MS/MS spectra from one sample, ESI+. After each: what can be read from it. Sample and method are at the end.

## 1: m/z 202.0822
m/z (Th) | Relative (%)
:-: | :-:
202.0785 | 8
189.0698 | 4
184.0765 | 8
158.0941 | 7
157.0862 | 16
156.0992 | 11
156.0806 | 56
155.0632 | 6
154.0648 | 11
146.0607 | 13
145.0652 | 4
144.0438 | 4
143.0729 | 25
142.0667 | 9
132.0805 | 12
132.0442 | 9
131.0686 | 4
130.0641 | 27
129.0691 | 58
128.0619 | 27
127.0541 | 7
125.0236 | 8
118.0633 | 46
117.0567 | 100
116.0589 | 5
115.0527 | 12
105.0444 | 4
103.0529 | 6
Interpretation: Ion C12H12NO2+, likely [M+H]+ of C12H11NO2; structure open. Confidence 0.79. Eluted at 200 s.
Fragment ions: 184.0765: C12H10NO+; 158.0941: C11H12N+; 156.0806: C11H10N+; 154.0648: C11H8N+; 146.0607: C9H8NO+; 132.0805: C9H10N+; 132.0442: C8H6NO+; 130.0641: C9H8N+; 129.0691: C10H9+; 127.0541: C10H7+; 118.0633: C8H8N+; 115.0527: C9H7+; 103.0529: C8H7+

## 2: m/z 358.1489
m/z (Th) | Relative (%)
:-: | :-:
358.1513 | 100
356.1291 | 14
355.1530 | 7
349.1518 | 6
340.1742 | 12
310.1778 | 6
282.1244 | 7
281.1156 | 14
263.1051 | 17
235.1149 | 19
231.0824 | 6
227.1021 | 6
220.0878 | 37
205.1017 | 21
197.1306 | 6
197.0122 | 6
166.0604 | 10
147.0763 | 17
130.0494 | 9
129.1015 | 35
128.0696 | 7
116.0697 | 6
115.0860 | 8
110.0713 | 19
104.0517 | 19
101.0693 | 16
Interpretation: Small ions: 116.0697 C5H10NO2+, 115.0860 C5H11N2O+, 101.0693 C4H9N2O+. Formula candidates: C17H20N5O4+ 0.22. Eluted at 207 s.

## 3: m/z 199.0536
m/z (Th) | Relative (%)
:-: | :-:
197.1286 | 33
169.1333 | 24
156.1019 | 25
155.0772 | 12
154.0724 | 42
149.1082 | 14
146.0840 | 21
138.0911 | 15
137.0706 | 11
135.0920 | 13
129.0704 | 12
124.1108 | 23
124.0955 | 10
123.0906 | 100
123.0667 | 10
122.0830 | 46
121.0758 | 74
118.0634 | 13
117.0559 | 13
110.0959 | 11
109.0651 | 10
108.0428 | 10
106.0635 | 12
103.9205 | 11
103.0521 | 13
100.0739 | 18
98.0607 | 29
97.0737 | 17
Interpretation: Formula candidates: C8H11N2O2S+ 0.19. Eluted at 143 s.

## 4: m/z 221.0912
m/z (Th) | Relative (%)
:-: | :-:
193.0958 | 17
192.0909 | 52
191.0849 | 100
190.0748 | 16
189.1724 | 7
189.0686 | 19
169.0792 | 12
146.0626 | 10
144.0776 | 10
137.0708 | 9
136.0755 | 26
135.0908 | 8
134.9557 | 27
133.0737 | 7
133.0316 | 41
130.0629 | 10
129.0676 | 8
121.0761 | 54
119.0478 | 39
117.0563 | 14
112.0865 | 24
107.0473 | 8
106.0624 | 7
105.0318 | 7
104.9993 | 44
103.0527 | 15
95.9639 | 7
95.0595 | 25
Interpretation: Best ion formula, uncertain: C11H13N2O3+. A better scan would help confirm this. Some main peaks are unassigned, so the spectrum may be mixed. Eluted at 211 s.

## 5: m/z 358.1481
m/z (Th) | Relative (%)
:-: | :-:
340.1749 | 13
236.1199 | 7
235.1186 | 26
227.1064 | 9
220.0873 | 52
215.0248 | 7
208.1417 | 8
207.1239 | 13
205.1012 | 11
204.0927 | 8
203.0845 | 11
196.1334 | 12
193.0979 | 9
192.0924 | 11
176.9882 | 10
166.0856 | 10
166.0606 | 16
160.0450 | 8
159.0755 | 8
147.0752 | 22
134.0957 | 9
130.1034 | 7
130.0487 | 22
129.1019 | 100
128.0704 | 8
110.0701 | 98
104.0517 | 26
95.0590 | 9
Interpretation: No confident match or formula. Eluted at 206 s.

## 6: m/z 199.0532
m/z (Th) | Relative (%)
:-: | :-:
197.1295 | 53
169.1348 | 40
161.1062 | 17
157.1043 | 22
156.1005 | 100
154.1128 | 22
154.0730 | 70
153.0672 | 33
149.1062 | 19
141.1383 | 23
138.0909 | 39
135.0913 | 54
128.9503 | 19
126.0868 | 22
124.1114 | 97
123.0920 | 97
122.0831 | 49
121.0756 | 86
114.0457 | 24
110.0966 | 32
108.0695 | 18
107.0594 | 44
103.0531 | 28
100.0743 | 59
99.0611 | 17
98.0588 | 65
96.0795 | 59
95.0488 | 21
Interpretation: Small ions: 123.0920 C7H11N2+. Eluted at 139 s.

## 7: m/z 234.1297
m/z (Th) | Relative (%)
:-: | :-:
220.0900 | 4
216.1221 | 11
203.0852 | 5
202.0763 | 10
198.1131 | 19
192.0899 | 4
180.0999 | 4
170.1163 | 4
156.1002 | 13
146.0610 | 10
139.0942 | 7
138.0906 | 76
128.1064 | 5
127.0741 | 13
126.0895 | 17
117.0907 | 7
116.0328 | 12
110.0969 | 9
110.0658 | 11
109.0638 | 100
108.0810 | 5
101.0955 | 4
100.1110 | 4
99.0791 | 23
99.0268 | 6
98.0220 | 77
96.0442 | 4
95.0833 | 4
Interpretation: Best ion formula, uncertain: C10H20NO5+. A better scan would help confirm this. Confidence 0.72. Eluted at 141 s.
Chance of each structure for C10H19NO5 [M+H]+: CC(O)C(C)(C)C(O)C(=O)NCCC(=O)O 0.15; not listed 0.85
Fragment ions: 216.1221: C10H18NO4+; 198.1131: C10H16NO3+; 170.1163: C9H16NO2+; 156.1002: C8H14NO2+; 146.0610: C9H8NO+; 138.0906: C8H12NO+; 128.1064: C7H14NO+; 127.0741: C7H11O2+; 126.0895: C7H12NO+; 117.0907: C6H13O2+; 116.0328: C4H6NO3+; 110.0969: C7H12N+; 109.0638: C7H9O+; 108.0810: C7H10N+; 101.0955: C6H13O+; 99.0791: C6H11O+; 98.0220: C4H4NO2+; 96.0442: C5H6NO+; 95.0833: C7H11+

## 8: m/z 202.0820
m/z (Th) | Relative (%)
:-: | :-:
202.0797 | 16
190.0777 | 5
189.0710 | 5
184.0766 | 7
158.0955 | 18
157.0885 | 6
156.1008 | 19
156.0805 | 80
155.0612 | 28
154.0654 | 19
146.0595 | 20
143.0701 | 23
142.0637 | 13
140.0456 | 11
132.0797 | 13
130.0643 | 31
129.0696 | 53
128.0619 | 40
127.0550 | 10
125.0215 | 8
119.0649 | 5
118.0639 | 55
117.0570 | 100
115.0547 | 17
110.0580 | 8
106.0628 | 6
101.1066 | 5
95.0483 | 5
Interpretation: Ion C12H12NO2+, likely [M+H]+ of C12H11NO2; structure open. Confidence 0.78. Eluted at 197 s.
Fragment ions: 184.0766: C12H10NO+; 158.0955: C11H12N+; 156.0805: C11H10N+; 154.0654: C11H8N+; 146.0595: C9H8NO+; 142.0637: C10H8N+; 132.0797: C9H10N+; 130.0643: C9H8N+; 129.0696: C10H9+; 127.0550: C10H7+; 118.0639: C8H8N+; 115.0547: C9H7+; 110.0580: C6H8NO+; 106.0628: C7H8N+; 95.0483: C6H7O+

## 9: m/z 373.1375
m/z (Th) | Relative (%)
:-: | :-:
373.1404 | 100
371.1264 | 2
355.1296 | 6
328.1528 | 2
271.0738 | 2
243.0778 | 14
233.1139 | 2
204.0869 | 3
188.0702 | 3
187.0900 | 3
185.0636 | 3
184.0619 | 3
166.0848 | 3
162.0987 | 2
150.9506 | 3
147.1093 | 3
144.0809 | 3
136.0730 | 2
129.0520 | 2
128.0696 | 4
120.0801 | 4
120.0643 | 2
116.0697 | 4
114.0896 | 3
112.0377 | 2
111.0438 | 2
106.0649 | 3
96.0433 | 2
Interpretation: Precursor loses H2O to 355.1296. Small ions: 120.0643 C4H10NO3+, 116.0697 C5H10NO2+. Formula candidates: C14H26N2NaO6S+ 0.11; C16H25N2O6S+ 0.10. Eluted at 212 s.

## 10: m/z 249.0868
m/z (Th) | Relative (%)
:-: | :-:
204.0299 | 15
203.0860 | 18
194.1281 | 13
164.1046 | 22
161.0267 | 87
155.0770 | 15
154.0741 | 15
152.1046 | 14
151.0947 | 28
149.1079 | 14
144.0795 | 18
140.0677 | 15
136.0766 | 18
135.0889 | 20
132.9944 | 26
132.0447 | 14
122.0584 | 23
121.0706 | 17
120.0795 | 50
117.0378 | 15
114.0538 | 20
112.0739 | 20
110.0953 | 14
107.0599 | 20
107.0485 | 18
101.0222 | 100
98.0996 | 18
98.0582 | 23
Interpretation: Precursor loses C2H7N to 204.0299. Formula candidates: C9H17N2O4S+ 0.12. Eluted at 137 s.

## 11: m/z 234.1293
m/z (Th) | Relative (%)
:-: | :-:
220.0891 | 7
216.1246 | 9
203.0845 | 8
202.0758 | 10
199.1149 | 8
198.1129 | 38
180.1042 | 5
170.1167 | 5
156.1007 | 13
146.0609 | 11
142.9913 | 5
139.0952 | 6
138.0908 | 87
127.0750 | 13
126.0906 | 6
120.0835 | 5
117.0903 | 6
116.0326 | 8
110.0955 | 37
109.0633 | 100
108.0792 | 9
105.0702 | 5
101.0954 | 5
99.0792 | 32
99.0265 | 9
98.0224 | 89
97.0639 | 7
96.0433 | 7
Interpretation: Best ion formula, uncertain: C10H20NO5+. A better scan would help confirm this. Confidence 0.73. Eluted at 139 s.
Chance of each structure for C10H19NO5 [M+H]+: CC(O)C(C)(C)C(O)C(=O)NCCC(=O)O 0.15; not listed 0.85
Fragment ions: 198.1129: C10H16NO3+; 170.1167: C9H16NO2+; 156.1007: C8H14NO2+; 146.0609: C9H8NO+; 138.0908: C8H12NO+; 127.0750: C7H11O2+; 126.0906: C7H12NO+; 117.0903: C6H13O2+; 116.0326: C4H6NO3+; 110.0955: C7H12N+; 109.0633: C7H9O+; 108.0792: C7H10N+; 105.0702: C8H9+; 101.0954: C6H13O+; 99.0792: C6H11O+; 98.0224: C4H4NO2+; 97.0639: C6H9O+; 96.0433: C5H6NO+

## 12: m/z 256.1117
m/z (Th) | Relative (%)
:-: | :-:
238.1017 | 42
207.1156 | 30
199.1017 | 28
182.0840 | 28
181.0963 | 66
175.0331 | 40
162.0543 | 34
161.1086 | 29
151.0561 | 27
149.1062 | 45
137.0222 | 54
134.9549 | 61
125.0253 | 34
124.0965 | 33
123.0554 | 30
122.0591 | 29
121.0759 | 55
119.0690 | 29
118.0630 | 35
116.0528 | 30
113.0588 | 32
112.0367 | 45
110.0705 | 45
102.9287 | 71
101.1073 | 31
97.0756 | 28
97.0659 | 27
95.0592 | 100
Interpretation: Precursor loses H2O to 238.1017. Small ions: 119.0690 C5H11O3+, 101.1073 C5H13N2+, 97.0659 C6H9O+. Eluted at 140 s.

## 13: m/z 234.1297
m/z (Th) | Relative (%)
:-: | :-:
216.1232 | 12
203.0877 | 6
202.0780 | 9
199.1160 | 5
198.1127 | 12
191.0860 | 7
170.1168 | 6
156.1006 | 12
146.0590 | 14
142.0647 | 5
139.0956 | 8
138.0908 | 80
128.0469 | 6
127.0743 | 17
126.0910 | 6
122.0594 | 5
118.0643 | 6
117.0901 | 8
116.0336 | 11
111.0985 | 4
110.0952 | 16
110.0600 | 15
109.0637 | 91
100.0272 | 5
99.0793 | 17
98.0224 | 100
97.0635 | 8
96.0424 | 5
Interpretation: Ion C10H20NO5+, likely [M+H]+ of C10H19NO5; structure open. A better scan would help confirm this. Confidence 0.73. Eluted at 138 s.
Chance of each structure for C10H19NO5 [M+H]+: CC(O)C(C)(C)C(O)C(=O)NCCC(=O)O 0.17; not listed 0.83
Fragment ions: 216.1232: C10H18NO4+; 198.1127: C10H16NO3+; 170.1168: C9H16NO2+; 156.1006: C8H14NO2+; 146.0590: C9H8NO+; 138.0908: C8H12NO+; 127.0743: C7H11O2+; 126.0910: C7H12NO+; 122.0594: C7H8NO+; 118.0643: C8H8N+; 117.0901: C6H13O2+; 116.0336: C4H6NO3+; 110.0952: C7H12N+; 110.0600: C6H8NO+; 109.0637: C7H9O+; 99.0793: C6H11O+; 98.0224: C4H4NO2+; 97.0635: C6H9O+; 96.0424: C5H6NO+

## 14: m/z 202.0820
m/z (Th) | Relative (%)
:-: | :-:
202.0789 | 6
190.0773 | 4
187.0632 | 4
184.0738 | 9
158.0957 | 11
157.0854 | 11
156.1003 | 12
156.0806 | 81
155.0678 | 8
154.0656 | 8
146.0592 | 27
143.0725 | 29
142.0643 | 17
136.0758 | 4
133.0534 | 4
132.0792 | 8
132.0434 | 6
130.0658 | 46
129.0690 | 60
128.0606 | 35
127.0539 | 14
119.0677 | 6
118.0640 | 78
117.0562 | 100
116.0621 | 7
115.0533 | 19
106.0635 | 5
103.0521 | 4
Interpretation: Ion C12H12NO2+, likely [M+H]+ of C12H11NO2; structure open. Confidence 0.79. Eluted at 177 s.
Fragment ions: 184.0738: C12H10NO+; 158.0957: C11H12N+; 156.0806: C11H10N+; 154.0656: C11H8N+; 146.0592: C9H8NO+; 142.0643: C10H8N+; 132.0792: C9H10N+; 132.0434: C8H6NO+; 130.0658: C9H8N+; 129.0690: C10H9+; 127.0539: C10H7+; 118.0640: C8H8N+; 115.0533: C9H7+; 106.0635: C7H8N+

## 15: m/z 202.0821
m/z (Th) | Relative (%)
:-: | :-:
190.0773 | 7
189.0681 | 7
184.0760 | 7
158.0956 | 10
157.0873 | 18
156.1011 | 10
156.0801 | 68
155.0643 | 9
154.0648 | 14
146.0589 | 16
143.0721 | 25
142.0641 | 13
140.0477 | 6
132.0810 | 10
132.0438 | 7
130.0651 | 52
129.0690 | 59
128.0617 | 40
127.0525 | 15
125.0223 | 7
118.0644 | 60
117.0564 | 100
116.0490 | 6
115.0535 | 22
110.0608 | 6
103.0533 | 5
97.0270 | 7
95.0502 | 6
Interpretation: Ion C12H12NO2+, likely [M+H]+ of C12H11NO2; structure open. Confidence 0.78. Eluted at 198 s.
Fragment ions: 184.0760: C12H10NO+; 158.0956: C11H12N+; 156.0801: C11H10N+; 154.0648: C11H8N+; 146.0589: C9H8NO+; 142.0641: C10H8N+; 140.0477: C10H6N+; 132.0810: C9H10N+; 132.0438: C8H6NO+; 130.0651: C9H8N+; 129.0690: C10H9+; 127.0525: C10H7+; 118.0644: C8H8N+; 116.0490: C8H6N+; 115.0535: C9H7+; 110.0608: C6H8NO+; 103.0533: C8H7+; 97.0270: C5H5O2+; 95.0502: C6H7O+

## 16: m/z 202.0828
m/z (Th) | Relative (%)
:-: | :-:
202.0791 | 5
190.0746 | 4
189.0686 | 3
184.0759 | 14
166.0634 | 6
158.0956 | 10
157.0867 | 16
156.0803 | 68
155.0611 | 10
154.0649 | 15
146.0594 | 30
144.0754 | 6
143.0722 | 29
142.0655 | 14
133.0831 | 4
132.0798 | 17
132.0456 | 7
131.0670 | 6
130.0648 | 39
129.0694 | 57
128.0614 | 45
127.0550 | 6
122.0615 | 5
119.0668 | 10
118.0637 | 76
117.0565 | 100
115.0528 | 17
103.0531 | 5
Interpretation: Ion C12H12NO2+, likely [M+H]+ of C12H11NO2; structure open. Confidence 0.80. Eluted at 181 s.
Fragment ions: 184.0759: C12H10NO+; 166.0634: C12H8N+; 158.0956: C11H12N+; 156.0803: C11H10N+; 154.0649: C11H8N+; 146.0594: C9H8NO+; 142.0655: C10H8N+; 132.0798: C9H10N+; 130.0648: C9H8N+; 129.0694: C10H9+; 127.0550: C10H7+; 118.0637: C8H8N+; 115.0528: C9H7+; 103.0531: C8H7+

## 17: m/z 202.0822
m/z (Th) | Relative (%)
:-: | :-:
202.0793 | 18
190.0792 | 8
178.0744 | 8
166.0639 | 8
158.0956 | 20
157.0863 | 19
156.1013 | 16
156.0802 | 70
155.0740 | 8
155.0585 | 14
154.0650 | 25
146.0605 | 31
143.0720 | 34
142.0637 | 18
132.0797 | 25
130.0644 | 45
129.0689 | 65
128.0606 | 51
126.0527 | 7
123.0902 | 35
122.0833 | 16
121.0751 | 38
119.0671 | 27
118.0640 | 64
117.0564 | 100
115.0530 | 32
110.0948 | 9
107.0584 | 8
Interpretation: Ion C12H12NO2+, likely [M+H]+ of C12H11NO2; structure open. Confidence 0.77. Eluted at 149 s.
Fragment ions: 166.0639: C12H8N+; 158.0956: C11H12N+; 156.0802: C11H10N+; 154.0650: C11H8N+; 146.0605: C9H8NO+; 142.0637: C10H8N+; 132.0797: C9H10N+; 130.0644: C9H8N+; 129.0689: C10H9+; 126.0527: C6H8NO2+; 118.0640: C8H8N+; 115.0530: C9H7+

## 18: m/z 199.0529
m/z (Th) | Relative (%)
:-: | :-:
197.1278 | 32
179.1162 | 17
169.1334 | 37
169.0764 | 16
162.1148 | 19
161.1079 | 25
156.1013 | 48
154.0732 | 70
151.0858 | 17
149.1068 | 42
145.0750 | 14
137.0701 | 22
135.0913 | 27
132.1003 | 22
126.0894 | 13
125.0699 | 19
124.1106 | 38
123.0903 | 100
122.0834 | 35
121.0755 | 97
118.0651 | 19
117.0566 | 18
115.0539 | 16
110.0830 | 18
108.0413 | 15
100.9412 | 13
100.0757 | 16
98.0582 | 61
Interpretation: Formula candidates: C8H11N2O2S+ 0.13. Eluted at 142 s.

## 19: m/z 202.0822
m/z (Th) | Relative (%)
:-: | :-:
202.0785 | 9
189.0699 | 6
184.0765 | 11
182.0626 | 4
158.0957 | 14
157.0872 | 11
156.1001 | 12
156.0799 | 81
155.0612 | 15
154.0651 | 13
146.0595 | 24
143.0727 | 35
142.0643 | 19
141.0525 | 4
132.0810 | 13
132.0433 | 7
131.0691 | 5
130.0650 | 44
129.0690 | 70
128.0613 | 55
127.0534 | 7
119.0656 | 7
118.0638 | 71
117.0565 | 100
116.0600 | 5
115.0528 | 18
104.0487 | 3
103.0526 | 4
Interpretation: Ion C12H12NO2+, likely [M+H]+ of C12H11NO2; structure open. Confidence 0.80. Eluted at 178 s.
Fragment ions: 184.0765: C12H10NO+; 158.0957: C11H12N+; 156.0799: C11H10N+; 154.0651: C11H8N+; 146.0595: C9H8NO+; 142.0643: C10H8N+; 132.0810: C9H10N+; 132.0433: C8H6NO+; 130.0650: C9H8N+; 129.0690: C10H9+; 127.0534: C10H7+; 118.0638: C8H8N+; 115.0528: C9H7+

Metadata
Source: Photorhabdus or Xenorhabdus
MS platform: impact
Preparation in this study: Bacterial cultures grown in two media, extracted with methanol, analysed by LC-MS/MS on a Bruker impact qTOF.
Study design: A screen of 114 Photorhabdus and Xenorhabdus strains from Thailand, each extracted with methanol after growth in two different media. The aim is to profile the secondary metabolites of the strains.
Material: bacterial culture extract
Method: Bruker impact qTOF LC-MS/MS
Extract: methanol
Data set: PhotoXeno Thai screen
Repository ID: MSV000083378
